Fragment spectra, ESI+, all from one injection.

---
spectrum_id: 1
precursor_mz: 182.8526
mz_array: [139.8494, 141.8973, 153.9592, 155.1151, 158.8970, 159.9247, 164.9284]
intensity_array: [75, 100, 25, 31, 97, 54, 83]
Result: Reads as inorganic or metal-containing ion. (p = 0.65). RT 3.5 min.

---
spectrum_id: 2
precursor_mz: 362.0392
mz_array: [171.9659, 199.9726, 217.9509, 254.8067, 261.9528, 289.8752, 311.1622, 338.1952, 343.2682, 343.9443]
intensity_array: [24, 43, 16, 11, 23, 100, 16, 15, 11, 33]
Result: Reads as inorganic or metal-containing ion. (p = 0.65). RT 18.9 min.

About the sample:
Organism: Fungi
MS platform: amaZon X
Preparation in this study: Crude extracts of fungal strains in pure culture analysed by UPLC-ESI-MS/MS on an amaZon X ion trap.
Setting: root endosphere isolate
Method: UPLC-ESI-MS/MS, amaZon X
Material: crude extract of pure fungal culture
Title: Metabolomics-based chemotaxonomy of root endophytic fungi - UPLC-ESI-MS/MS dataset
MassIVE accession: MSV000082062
